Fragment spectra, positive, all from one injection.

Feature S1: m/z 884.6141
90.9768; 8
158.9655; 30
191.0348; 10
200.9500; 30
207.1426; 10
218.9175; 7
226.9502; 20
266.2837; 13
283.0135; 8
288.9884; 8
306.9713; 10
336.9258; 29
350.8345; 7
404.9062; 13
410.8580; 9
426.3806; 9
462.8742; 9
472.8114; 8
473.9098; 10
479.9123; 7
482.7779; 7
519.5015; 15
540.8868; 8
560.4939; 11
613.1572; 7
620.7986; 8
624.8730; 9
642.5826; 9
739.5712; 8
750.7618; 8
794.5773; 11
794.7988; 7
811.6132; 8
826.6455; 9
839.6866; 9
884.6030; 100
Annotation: Tentative composition C50H88NNaO8P+. This ion alone may not settle the call. RT 6.6 min.

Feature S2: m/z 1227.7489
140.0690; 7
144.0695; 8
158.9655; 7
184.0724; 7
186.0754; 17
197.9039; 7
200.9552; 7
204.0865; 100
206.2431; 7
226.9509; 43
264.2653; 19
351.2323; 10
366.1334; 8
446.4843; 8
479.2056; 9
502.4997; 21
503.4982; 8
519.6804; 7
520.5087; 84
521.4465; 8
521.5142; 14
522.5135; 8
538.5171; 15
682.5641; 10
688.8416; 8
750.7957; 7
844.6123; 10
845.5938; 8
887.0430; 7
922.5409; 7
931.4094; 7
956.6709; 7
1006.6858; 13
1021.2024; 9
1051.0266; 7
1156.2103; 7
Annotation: Ion formula C60H111N2O23+; adduct and structure open. A better scan would help confirm this. Some main peaks are unassigned, so the spectrum may be mixed. RT 6.7 min.

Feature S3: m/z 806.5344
184.0739; 100
185.0777; 8
626.5896; 4 C42H76NO2+ (loss of CH2NaO7P)
738.5457; 44
739.5530; 19
740.5547; 6
Annotation: Tentative composition C43H78NNaO9P+. This ion alone may not settle the call. Confidence 0.53. RT 6.8 min.

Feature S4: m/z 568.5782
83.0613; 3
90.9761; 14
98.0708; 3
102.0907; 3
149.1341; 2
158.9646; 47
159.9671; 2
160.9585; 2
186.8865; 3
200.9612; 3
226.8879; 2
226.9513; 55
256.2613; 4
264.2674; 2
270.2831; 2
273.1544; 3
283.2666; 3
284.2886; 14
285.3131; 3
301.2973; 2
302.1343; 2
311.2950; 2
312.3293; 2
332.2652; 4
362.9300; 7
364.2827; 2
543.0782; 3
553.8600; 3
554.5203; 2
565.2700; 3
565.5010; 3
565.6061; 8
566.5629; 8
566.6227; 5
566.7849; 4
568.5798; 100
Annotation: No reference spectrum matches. Formula: undetermined. By mass alone: 98.0708 C4H8N3+, 83.0613 C4H7N2+. RT 6.9 min.

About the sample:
Acquired on: maXis
Run type: medium control
Extract: methanol
Time: 72 h anaerobic incubation
Medium: fecal culture medium with bile salts
Strain: Prevotella denticola DNF00960
Method: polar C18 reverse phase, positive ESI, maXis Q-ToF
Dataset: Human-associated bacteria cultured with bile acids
